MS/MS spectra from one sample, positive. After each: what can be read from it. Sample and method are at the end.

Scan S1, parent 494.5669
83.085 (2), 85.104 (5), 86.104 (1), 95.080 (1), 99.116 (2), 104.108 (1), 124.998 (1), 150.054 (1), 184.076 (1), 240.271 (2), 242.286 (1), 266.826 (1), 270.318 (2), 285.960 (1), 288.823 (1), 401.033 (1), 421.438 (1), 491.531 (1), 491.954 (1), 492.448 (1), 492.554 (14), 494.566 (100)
Ion formula probably C34H72N+. RT 6.1 min.

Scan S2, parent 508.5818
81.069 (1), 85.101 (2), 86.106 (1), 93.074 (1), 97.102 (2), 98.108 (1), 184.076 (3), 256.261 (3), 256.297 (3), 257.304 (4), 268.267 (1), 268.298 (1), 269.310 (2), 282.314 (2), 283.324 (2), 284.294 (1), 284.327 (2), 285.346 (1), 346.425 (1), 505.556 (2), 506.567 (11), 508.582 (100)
Ion formula probably C35H74N+. RT 6.3 min.

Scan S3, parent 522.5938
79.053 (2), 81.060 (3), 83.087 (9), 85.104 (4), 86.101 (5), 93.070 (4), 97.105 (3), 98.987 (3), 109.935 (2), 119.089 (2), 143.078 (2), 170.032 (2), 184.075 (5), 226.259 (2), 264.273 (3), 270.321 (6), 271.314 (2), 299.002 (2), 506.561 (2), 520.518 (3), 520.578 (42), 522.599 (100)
Ion formula probably C36H76N+. A better scan would help confirm this. RT 6.4 min.

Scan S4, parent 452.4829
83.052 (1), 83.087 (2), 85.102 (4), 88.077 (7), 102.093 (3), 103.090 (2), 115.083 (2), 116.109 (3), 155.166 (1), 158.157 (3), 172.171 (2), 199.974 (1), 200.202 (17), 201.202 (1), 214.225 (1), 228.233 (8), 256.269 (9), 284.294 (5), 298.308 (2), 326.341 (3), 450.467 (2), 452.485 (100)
Likely formula C30H61NO ([M+H]+, ion C30H62NO+). Likely class: Fatty Acyls. RT 6.5 min.
Peak formulas, by exact mass: 83.087: C6H11+; 85.102: C6H13+; 88.077: C4H10NO+; 102.093: C5H12NO+; 116.109: C6H14NO+; 172.171: C10H22NO+; 200.202: C12H26NO+; 228.233: C14H30NO+; 452.485: precursor
Possible structures for C30H61NO [M+H]+ (probability): N-octadecyldodecanamide, CCCCCCCCCCCCCCCCCCNC(=O)CCCCCCCCCCC: 21%; N-tetradecylhexadecanamide, CCCCCCCCCCCCCCCC(=O)NCCCCCCCCCCCCCC: 20%; N-dodecyloctadecanamide, CCCCCCCCCCCCCCCCCC(=O)NCCCCCCCCCCCC: 7%; N-hexadecyltetradecanamide, CCCCCCCCCCCCCCCCNC(=O)CCCCCCCCCCCCC: 5%; not listed: 47%

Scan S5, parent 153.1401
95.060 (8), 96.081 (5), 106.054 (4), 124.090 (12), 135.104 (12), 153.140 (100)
Ion formula probably C9H17N2+. A better scan would help confirm this. RT 6.7 min.

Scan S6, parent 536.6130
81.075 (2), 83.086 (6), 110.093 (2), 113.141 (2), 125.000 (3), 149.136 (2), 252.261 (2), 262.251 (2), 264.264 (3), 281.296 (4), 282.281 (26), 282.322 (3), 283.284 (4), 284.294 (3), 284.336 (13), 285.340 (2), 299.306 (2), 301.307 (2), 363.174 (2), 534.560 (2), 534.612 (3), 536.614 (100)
Ion formula probably C37H78N+. A better scan would help confirm this. RT 6.8 min.

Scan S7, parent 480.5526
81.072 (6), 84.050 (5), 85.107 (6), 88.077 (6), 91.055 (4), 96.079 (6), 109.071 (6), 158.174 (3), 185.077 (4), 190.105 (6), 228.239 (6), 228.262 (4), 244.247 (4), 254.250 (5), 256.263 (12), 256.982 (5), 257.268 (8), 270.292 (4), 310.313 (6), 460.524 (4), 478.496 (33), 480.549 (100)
Fragments with one fitting formula: 91.055 C7H7+, 88.077 C4H10NO+. RT 6.8 min.

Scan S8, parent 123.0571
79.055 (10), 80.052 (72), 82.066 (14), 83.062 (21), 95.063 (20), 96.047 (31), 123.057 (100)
Mass differences fit HCN to 96.047, CO to 95.063, HNCO to 80.052. Fragments with one fitting formula: 96.047 C5H6NO+, 83.062 C4H7N2+, 80.052 C5H6N+. RT 6.8 min.

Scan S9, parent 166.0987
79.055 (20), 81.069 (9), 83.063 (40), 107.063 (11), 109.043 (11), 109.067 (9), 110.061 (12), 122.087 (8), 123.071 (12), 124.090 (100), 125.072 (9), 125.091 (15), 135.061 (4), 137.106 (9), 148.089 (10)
Ion formula probably C8H12N3O+. A better scan would help confirm this. RT 6.8 min.

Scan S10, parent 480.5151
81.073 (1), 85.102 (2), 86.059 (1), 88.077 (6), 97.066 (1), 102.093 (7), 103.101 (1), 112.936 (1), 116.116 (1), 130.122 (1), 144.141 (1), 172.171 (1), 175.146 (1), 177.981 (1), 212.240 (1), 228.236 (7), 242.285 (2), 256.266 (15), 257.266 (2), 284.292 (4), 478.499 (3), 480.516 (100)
Likely formula C32H65NO ([M+H]+, ion C32H66NO+). Likely class: Fatty Acyls. RT 6.9 min.
Peak formulas, by exact mass: 85.102: C6H13+; 86.059: C4H8NO+; 88.077: C4H10NO+; 97.066: C6H9O+; 102.093: C5H12NO+; 144.141: C8H18NO+; 172.171: C10H22NO+; 212.240: C14H30N+; 228.236: C14H30NO+; 242.285: C16H36N+; 256.266: C16H34NO+; 480.516: precursor
Possible structures for C32H65NO [M+H]+ (probability): N-hexadecylhexadecanamide, CCCCCCCCCCCCCCCCNC(=O)CCCCCCCCCCCCCCC: 30%; N-octadecyltetradecanamide, CCCCCCCCCCCCCCCCCCNC(=O)CCCCCCCCCCCCC: 29%; N-tetradecyloctadecanamide, CCCCCCCCCCCCCCCCCC(=O)NCCCCCCCCCCCCCC: 3%; not listed: 38%

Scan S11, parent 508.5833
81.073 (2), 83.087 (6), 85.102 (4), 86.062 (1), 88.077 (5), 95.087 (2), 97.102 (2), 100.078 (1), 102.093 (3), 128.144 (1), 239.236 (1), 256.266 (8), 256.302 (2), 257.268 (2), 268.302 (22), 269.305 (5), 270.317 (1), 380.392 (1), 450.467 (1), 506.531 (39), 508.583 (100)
Fragments with one fitting formula: 97.102 C7H13+, 88.077 C4H10NO+, 85.102 C6H13+, 83.087 C6H11+. RT 6.9 min.

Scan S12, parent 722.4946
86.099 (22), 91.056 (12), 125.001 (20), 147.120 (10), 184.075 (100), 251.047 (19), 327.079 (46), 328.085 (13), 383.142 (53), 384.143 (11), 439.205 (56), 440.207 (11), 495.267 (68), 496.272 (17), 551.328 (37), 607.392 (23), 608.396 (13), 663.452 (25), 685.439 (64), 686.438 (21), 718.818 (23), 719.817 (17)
Likely the lipid PC 29:1;O2 (C37H72NO10P, [M+H]+). RT 7.0 min.
Peak formulas, by exact mass: 86.099: C5H12N+; 91.056: C7H7+; 147.120: C11H15+; 184.075: C5H15NO4P+; 251.047: C12H12O4P+; 608.396: C30H59NO9P+

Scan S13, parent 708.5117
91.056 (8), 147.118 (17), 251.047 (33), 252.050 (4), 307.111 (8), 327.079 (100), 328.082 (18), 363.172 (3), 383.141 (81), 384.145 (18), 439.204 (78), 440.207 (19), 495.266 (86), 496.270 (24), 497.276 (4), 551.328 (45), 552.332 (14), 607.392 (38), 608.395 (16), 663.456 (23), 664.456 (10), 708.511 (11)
Mass differences fit C2H7N to 663.456. Fragments with one fitting formula: 147.118 C11H15+, 91.056 C7H7+. RT 7.0 min.

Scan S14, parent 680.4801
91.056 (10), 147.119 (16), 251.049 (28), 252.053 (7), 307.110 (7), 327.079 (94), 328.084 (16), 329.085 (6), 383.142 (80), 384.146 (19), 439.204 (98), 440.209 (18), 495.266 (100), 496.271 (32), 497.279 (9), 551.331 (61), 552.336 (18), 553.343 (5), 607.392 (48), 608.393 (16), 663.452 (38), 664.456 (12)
Likely Tris(2,4-di-tert-butylphenyl)phosphate, CC(C)(C)c1ccc(OP(=O)(Oc2ccc(C(C)(C)C)cc2C(C)(C)C)Oc2ccc(C(C)(C)C)cc2C(C)(C)C)c(C(C)(C)C)c1 (C42H63O4P, [M+NH4]+). Likely class: Organic phosphoric acids and derivatives. RT 7.0 min.
Peak formulas, by exact mass: 91.056: C7H7+; 147.119: C11H15+; 251.049: C12H12O4P+; 307.110: C16H20O4P+; 327.079: C18H16O4P+; 383.142: C22H24O4P+; 439.204: C26H32O4P+; 495.266: C30H40O4P+; 551.331: C34H48O4P+; 607.392: C38H56O4P+ (loss of C4H11N)
Possible structures for C42H63O4P [M+NH4]+ (probability): Tris(2,4-di-tert-butylphenyl)phosphate, CC(C)(C)c1ccc(OP(=O)(Oc2ccc(C(C)(C)C)cc2C(C)(C)C)Oc2ccc(C(C)(C)C)cc2C(C)(C)C)c(C(C)(C)C)c1: 71%; not listed: 29%

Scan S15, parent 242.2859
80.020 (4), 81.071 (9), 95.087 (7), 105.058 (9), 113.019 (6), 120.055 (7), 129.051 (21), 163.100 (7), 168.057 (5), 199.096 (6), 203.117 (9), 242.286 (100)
Ion formula C16H36N+; adduct and structure open. A better scan would help confirm this. RT 7.3 min.

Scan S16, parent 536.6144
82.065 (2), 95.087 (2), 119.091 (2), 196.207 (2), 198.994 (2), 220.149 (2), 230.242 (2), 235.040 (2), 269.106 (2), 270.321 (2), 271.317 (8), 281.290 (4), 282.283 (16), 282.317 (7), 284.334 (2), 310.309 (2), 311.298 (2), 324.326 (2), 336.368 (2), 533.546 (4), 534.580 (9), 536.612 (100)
Fragments with one fitting formula: 95.087 C7H11+. RT 7.3 min.

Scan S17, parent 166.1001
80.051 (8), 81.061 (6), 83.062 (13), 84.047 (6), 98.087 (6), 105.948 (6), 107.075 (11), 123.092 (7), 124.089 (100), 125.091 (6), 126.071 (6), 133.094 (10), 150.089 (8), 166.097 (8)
Fragments with one fitting formula: 83.062 C4H7N2+, 80.051 C5H6N+. RT 7.4 min.

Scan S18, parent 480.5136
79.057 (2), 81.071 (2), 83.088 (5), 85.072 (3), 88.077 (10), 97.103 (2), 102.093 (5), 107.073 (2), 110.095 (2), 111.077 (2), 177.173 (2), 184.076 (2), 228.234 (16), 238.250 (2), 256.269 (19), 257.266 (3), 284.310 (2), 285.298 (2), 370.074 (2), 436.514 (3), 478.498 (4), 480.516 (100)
Ion formula C32H66NO+; adduct and structure open. A better scan would help confirm this. RT 7.5 min.

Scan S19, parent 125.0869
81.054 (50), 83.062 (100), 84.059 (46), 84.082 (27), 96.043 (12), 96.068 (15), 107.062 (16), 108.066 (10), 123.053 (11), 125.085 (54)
Unknown. RT 7.6 min.

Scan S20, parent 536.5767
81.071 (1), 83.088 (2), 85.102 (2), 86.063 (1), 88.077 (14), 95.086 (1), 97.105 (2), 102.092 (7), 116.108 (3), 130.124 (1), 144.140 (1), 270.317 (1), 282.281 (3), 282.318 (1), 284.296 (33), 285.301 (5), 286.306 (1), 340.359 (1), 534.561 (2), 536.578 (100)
[M+H]+ of C36H73NO; a weak lead is N-octadecyloctadecanamide, CCCCCCCCCCCCCCCCCCNC(=O)CCCCCCCCCCCCCCCCC or something close to it. Likely class: Fatty Acyls. RT 7.8 min.
Peak formulas, by exact mass: 85.102: C6H13+; 88.077: C4H10NO+; 102.092: C5H12NO+; 116.108: C6H14NO+; 282.281: C18H36NO+; 284.296: C18H38NO+; 536.578: precursor
Possible structures for C36H73NO [M+H]+ (probability): N-octadecyloctadecanamide, CCCCCCCCCCCCCCCCCCNC(=O)CCCCCCCCCCCCCCCCC: 52%; CCCCCCCCCCCCCCCCCCNC(=O)CCCCCCCCCCCCCCC(C)C (in silico): 3%; not listed: 45%

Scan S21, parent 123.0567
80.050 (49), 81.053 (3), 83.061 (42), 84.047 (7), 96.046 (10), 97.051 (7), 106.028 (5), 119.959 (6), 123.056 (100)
[M+H]+ of C6H6N2O; best candidate, uncertain: Nicotinamide, NC(=O)c1cccnc1. A better scan would help confirm this. RT 7.9 min.
Peak formulas, by exact mass: 80.050: C5H6N+ (loss of HNCO); 96.046: C5H6NO+ (loss of HCN); 106.028: C6H4NO+ (loss of NH3); 123.056: precursor
Possible structures for C6H6N2O [M+H]+ (probability): Nicotinamide, NC(=O)c1cccnc1: 56%; not listed: 44%

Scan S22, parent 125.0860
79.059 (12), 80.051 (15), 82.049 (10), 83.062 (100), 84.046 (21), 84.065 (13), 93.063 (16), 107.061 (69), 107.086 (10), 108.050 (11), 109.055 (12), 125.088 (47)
Fragments with one fitting formula: 84.046 C4H6NO+, 83.062 C4H7N2+, 80.051 C5H6N+. RT 8.0 min.

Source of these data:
Species: Mus musculus
Acquired on: maXis
Preparation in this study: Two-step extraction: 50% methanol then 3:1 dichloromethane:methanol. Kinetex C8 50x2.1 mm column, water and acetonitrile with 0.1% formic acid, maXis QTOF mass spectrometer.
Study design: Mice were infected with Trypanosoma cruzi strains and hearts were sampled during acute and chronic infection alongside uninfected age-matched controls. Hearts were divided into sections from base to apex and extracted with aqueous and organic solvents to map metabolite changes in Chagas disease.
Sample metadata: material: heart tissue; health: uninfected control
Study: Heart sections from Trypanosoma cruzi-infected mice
